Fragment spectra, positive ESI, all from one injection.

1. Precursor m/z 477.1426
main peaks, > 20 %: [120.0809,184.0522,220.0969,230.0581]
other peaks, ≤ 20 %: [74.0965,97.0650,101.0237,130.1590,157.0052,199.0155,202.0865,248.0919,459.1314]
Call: Fragments with one fitting formula: 120.0809 C8H10N+. Commonly read as 120.0809 (phenylalanine immonium), though other structures fit. Candidate ion formulas, none certain: C22H26N2O8P+ (score 0.33, explains 100%). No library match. Observed at 4.6 min.

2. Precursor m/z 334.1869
main peaks, > 20 %: [71.0492 [C4H7O+],81.0700 [C6H9+],97.0651 [C6H9O+],101.0601 [C5H9O2+],109.0650 [C7H9O+],111.0807 [C7H11O+],115.0755 [C6H11O2+],123.0805 [C8H11O+],127.0754 [C7H11O2+],169.0858 [C9H13O3+]]
other peaks, ≤ 20 %: [55.0545 [C4H7+],59.0493 [C3H7O+],69.0699 [C5H9+],93.0700 [C7H9+],95.0858 [C7H11+],99.0443 [C5H7O2+],99.0808 [C6H11O+],111.0443 [C6H7O2+],113.0598 [C6H9O2+],125.0597 [C7H9O2+],187.0966 [C9H15O4+],204.1232 [C9H18NO4+]]
Call: Ion C15H28NO7+, likely [M+NH4]+ of C15H24O7; structure open. Confidence 0.89. Observed at 4.6 min.

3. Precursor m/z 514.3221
main peaks, > 20 %: [74.0965,89.0599 [C4H9O2+],99.0444 [C5H7O2+],130.1591,133.0859 [C6H13O3+],215.1281 [C11H19O4+]]
other peaks, ≤ 20 %: [55.0181 [C3H3O+],73.0285 [C3H5O2+],81.0700 [C6H9+],87.0442 [C4H7O2+],97.0651 [C6H9O+],99.0807 [C6H11O+],100.1124,111.0439 [C6H7O2+],123.0806 [C8H11O+],169.0856 [C9H13O3+],177.1121 [C8H17O4+],195.1222 [C8H19O5+],259.1541 [C13H23O5+],303.1803,479.2861 [C23H43O10+],497.2955 [C23H45O11+]]
Call: Tentative composition C23H48NO11+. This scan alone may not settle the call. Confidence 0.87. Observed at 4.8 min.

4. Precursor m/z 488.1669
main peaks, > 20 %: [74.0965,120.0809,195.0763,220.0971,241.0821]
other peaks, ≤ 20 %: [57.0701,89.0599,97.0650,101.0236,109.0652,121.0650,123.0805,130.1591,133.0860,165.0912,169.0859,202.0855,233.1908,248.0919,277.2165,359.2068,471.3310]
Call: Fragments with one fitting formula: 130.1591 C8H20N+, 120.0809 C8H10N+, 89.0599 C4H9O2+, 74.0965 C4H12N+, 57.0701 C4H9+. Commonly read as 120.0809 (phenylalanine immonium), 89.0599 (polyethylene glycol unit), though other structures fit. No formula scored well. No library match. Observed at 4.8 min.

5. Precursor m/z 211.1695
main peaks, > 20 %: [71.0492 [C4H7O+],95.0858 [C7H11+],99.0443 [C5H7O2+],107.0858 [C8H11+],109.1014 [C8H13+],128.9507,133.1012 [C10H13+],135.1167 [C10H15+],146.9614,147.1170 [C11H15+],151.1118 [C10H15O+],175.1480 [C13H19+],193.1219,193.1587 [C13H21O+],211.1678 [C13H23O2+ precursor]]
other peaks, ≤ 20 %: [72.0808,81.0700 [C6H9+],113.0962 [C7H13O+],119.0857,123.0804 [C8H11O+],123.1168 [C9H15+],165.1272 [C11H17O+]]
Call: Ion C13H23O2+, likely [M+H]+ of C13H22O2; structure open. Confidence 0.83. Observed at 4.9 min.

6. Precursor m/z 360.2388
main peaks, > 20 %: [81.0700 [C6H9+],95.0858 [C7H11+],97.0651 [C6H9O+],99.0444 [C5H7O2+],99.0808 [C6H11O+],101.0601 [C5H9O2+],109.0651 [C7H9O+],109.1015 [C8H13+],113.0600 [C6H9O2+],115.0756 [C6H11O2+],123.0806 [C8H11O+],125.0598 [C7H9O2+],137.0960 [C9H13O+],165.0909 [C10H13O2+]]
other peaks, ≤ 20 %: [74.0965,111.0443 [C6H7O2+],121.1013 [C9H13+],143.0704 [C7H11O3+],147.0804 [C10H11O+],155.1068 [C9H15O2+],157.0860 [C8H13O3+],183.1017 [C10H15O3+]]
Call: Ion C18H34NO6+, likely [M+NH4]+ of C18H30O6; structure open. Confidence 0.78. Observed at 5.7 min.

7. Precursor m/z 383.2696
main peaks, > 20 %: [119.0493 [C8H7O+],192.1381 [C12H18NO+]]
other peaks, ≤ 20 %: [57.0701 [C4H9+],74.0966 [C4H12N+],89.0599,93.0700 [C7H9+],95.0858 [C7H11+],97.0651 [C6H9O+],99.0443 [C5H7O2+],111.0440 [C6H7O2+],111.0806 [C7H11O+],115.0756 [C6H11O2+],121.0650 [C8H9O+],121.1012 [C9H13+],123.0804 [C8H11O+],125.0959 [C8H13O+],133.0862,137.0958 [C9H13O+],165.0910 [C10H13O2+],169.0861,271.1541,383.2735 [C24H35N2O2+ precursor]]
Call: Tentative composition C24H35N2O2+. Confidence 0.78. Observed at 5.8 min.

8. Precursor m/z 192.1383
main peaks, > 20 %: [119.0492 [C8H7O+ from *C(=O)c1cccc(C)c1],133.0647 [C9H9O+],192.1380 [C12H18NO+ precursor]]
other peaks, ≤ 20 %: [58.0653 [C3H8N+],72.0444,100.0760 [C5H10NO+ from *C(=O)N(CC)CC],105.0701 [C8H9+],128.0193]
Call: [M+H]+ of C12H17NO, probably DEET, CCN(CC)C(=O)c1cccc(C)c1. Class: Benzene and substituted derivatives. Confidence 0.85. Observed at 5.9 min.
Structure candidates for C12H17NO [M+H]+, most likely first: DEET, CCN(CC)C(=O)c1cccc(C)c1, p=85%; N,N-diethyl-4-methylbenzamide, CCN(CC)C(=O)c1ccc(C)cc1, p=3%; not listed, p=12%

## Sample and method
Source given for the study: Cyanobacteria
Acquired on: Q Exactive
Study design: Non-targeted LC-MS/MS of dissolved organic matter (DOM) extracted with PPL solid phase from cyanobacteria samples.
Preparation in this study: DOM extracted on PPL solid-phase cartridges; LC-MS/MS on a Q Exactive.
Extract: PPL solid phase extraction
Material: dissolved organic matter PPL extract
Study: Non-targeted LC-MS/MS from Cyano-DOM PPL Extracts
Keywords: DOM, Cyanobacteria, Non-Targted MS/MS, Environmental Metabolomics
